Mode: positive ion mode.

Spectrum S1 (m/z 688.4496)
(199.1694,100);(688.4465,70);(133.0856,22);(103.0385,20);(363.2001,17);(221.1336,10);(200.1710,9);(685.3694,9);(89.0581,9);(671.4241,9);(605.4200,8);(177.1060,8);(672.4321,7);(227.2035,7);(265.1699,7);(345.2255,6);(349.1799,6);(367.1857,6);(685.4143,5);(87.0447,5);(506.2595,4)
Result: Ion formula probably C32H66NO14+. This scan alone may not settle the call. Retention 340 s.
Fragment ions: 688.4465 = precursor | 363.2001 = C17H31O8+ | 349.1799 = C23H25O3+ | 199.1694 = C12H23O2+ | 103.0385 = C4H7O3+ | 87.0447 = C4H7O2+

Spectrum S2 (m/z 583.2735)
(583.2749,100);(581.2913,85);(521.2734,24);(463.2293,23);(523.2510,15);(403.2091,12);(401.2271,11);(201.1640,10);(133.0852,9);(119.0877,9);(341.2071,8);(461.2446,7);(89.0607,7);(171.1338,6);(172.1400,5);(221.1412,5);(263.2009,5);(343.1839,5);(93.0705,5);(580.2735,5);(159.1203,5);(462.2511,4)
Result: Ion formula probably C27H44NaO12+. This scan alone may not settle the call. Retention 330 s.

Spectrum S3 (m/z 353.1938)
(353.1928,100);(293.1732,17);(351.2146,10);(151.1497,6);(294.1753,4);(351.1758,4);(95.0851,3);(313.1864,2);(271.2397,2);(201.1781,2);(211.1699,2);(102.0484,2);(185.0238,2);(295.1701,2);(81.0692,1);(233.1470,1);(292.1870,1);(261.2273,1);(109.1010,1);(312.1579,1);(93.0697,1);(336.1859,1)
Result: Ion formula probably C17H30NaO6+. This scan alone may not settle the call. Retention 334 s.

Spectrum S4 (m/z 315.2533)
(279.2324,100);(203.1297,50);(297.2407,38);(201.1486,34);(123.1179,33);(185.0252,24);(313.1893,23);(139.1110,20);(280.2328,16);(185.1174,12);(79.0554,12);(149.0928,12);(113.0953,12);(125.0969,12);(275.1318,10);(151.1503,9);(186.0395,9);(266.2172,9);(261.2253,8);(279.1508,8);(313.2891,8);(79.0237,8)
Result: Ion formula probably C18H35O4+. Retention 330 s.

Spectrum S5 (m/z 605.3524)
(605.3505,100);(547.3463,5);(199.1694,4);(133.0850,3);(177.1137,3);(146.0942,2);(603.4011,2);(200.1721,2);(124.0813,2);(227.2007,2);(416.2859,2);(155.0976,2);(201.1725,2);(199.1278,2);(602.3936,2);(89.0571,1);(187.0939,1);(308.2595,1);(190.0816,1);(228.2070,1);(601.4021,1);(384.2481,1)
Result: Ion formula probably C28H54NaO12+. This scan alone may not settle the call. Retention 339 s.

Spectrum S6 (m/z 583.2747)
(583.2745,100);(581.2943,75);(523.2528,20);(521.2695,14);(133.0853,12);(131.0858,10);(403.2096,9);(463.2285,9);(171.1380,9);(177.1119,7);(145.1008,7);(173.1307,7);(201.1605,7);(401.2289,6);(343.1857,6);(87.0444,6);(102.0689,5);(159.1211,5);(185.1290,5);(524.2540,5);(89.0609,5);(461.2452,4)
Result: Ion formula probably C29H43O12+. This scan alone may not settle the call. Retention 329 s.

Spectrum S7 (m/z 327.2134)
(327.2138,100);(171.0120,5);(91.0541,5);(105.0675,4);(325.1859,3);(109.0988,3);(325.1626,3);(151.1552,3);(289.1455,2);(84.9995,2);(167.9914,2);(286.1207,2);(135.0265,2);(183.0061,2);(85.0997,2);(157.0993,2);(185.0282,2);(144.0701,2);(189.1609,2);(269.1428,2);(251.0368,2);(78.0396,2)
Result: Ion formula C16H32NaO5+; adduct and structure open. This ion alone may not settle the call. Retention 335 s.

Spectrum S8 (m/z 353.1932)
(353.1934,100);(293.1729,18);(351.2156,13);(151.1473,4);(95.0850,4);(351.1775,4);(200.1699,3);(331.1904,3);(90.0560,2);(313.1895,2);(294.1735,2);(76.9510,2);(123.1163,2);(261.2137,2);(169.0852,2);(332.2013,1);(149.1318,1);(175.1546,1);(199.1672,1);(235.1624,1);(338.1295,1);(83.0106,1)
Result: Ion formula probably C17H30NaO6+. Retention 333 s.

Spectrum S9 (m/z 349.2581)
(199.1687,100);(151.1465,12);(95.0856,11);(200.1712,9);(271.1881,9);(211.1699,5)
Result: Ion formula probably C18H37O6+. May be an in-source fragment. Retention 335 s.
Fragment ions: 199.1687 = C12H23O2+ | 95.0856 = C7H11+

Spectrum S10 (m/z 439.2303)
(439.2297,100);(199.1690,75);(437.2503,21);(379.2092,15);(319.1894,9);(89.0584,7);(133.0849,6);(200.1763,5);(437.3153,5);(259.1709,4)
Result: Ion formula C21H36NaO8+; adduct and structure open. This scan alone may not settle the call. Retention 341 s.
Fragment ions: 439.2297 = precursor | 379.2092 = C19H32NaO6+ (loss of C2H4O2) | 319.1894 = C19H27O4+ | 199.1690 = C12H23O2+

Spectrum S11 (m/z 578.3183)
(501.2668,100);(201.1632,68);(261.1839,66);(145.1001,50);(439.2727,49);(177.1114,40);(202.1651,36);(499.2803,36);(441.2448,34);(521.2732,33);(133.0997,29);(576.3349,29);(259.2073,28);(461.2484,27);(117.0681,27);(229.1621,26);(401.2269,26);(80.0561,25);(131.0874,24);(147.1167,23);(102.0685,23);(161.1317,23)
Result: Ion formula probably C27H48NO12+. This scan alone may not settle the call. Retention 331 s.

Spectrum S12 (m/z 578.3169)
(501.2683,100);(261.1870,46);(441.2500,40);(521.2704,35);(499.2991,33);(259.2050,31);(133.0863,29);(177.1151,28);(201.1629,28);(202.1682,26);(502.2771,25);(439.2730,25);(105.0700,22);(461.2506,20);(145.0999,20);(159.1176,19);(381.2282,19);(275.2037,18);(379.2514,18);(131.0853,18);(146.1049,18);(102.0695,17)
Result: Ion formula probably C27H48NO12+. This scan alone may not settle the call. Retention 328 s.
Fragment ions: 502.2771 = C25H42O10+• | 501.2683 = C25H41O10+ (loss of C2H7NO2) | 441.2500 = C26H35NO5+• | 381.2282 = C24H31NO3+• | 259.2050 = C18H27O+ | 201.1629 = C15H21+ | 131.0853 = C10H11+ | 105.0700 = C8H9+

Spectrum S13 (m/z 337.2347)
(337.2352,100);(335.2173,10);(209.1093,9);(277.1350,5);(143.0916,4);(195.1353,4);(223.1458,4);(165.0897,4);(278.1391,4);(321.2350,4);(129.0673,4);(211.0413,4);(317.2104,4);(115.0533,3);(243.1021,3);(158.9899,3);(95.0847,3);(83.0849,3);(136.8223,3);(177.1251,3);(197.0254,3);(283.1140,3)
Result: Ion formula probably C18H34NaO4+. Retention 329 s.

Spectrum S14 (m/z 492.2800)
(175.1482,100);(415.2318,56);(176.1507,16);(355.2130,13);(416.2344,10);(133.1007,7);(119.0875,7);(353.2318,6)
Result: Ion C23H42NO10+, likely [M+NH4]+ of C23H38O10; structure open. Likely class: Carboxylic acids and derivatives. Retention 327 s.
Fragment ions: 415.2318 = C21H35O8+ (loss of C2H7NO2) | 355.2130 = C22H29NO3+• | 353.2318 = C20H33O5+ | 175.1482 = C13H19+
Candidates for C23H38O10 [M+NH4]+, with the chance of each: 9% (4,6,7,9-tetraacetyloxy-5-propyldecan-2-yl) acetate, CCCC(C(CC(C)OC(C)=O)OC(C)=O)C(OC(C)=O)C(CC(C)OC(C)=O)OC(C)=O | 5% CCCC(CC(CC(CC(CC(C)OC(C)=O)OC(C)=O)OC(C)=O)OC(C)=O)OC(C)=O (in silico) | 86% none of these

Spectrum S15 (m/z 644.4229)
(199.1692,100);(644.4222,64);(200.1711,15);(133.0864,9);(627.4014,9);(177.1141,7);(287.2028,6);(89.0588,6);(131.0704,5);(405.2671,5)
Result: Ion formula probably C30H62NO13+. This scan alone may not settle the call. Retention 339 s.
Fragment ions: 644.4222 = precursor | 199.1692 = C12H23O2+ | 131.0704 = C6H11O3+ | 89.0588 = C4H9O2+

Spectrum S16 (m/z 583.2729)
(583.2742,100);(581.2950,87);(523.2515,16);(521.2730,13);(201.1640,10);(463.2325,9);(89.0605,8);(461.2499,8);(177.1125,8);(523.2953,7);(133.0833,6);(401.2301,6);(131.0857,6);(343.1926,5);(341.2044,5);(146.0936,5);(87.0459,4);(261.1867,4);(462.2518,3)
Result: Ion formula probably C27H44NaO12+. This scan alone may not settle the call. Retention 331 s.

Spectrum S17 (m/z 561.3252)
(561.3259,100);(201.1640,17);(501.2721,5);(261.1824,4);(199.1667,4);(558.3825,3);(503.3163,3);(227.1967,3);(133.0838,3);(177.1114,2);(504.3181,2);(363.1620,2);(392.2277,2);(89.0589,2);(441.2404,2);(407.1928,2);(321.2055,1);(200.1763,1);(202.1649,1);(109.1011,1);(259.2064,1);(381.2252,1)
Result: Ion formula probably C26H50NaO11+. This scan alone may not settle the call. Retention 338 s.
Fragment ions: 561.3259 = precursor | 381.2252 = C19H34NaO6+ | 363.1620 = C14H28NaO9+ | 261.1824 = C15H26NaO2+ | 201.1640 = C15H21+ | 109.1011 = C8H13+ | 89.0589 = C4H9O2+
Candidates for C26H50O11 [M+Na]+, with the chance of each: 10% CCCCCCCCCC(=O)OCCOCCOCCOCCOCCOCCOCCOCC(=O)O | 90% none of these

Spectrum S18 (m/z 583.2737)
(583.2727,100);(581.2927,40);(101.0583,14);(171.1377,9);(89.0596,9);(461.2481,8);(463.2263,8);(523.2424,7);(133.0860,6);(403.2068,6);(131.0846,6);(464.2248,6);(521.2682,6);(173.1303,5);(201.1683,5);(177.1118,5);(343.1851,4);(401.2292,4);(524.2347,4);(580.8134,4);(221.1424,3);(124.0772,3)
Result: Ion formula probably C27H44NaO12+. This scan alone may not settle the call. Retention 328 s.

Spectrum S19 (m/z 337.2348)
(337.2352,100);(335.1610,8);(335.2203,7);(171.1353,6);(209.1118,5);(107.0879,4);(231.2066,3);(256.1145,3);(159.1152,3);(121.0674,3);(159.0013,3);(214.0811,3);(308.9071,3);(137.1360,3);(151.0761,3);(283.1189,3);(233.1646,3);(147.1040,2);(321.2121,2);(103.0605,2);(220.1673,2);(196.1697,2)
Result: Ion formula probably C18H34NaO4+. This scan alone may not settle the call. Retention 329 s.

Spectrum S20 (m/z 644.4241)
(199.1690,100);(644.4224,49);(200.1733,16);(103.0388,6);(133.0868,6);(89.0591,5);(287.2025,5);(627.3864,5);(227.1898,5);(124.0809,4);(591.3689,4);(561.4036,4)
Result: Formula candidates: C32H64NNaO8P+, score 0.21. Small ions: 103.0388 C4H7O3+. Retention 338 s.

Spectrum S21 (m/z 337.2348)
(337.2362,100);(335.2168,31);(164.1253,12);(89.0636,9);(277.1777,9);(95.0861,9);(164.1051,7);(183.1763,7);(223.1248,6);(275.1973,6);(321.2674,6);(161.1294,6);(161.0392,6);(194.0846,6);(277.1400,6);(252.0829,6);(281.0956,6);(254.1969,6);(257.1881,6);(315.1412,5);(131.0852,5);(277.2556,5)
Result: Ion formula probably C18H34NaO4+. This scan alone may not settle the call. Retention 331 s.

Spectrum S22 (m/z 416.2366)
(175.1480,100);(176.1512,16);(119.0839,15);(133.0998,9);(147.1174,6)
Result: Tentatively Cc1cc(C(C)(C)C)cc(C)c1CN1CCN(c2ccc(S(N)(=O)=O)cc2)CC1 (C23H33N3O2S, [M+H]+). Retention 327 s.
Fragment ions: 175.1480 = C13H19+ | 147.1174 = C11H15+
Candidates for C23H33N3O2S [M+H]+, with the chance of each: 51% Cc1cc(C(C)(C)C)cc(C)c1CN1CCN(c2ccc(S(N)(=O)=O)cc2)CC1 | 49% none of these

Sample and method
Organism or sample type: Homo sapiens
MS platform: maXis
Study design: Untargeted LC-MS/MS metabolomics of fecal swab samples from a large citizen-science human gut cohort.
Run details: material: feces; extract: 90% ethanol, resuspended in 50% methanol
Project: AmericanGut3K dataset
Tags: Fecal
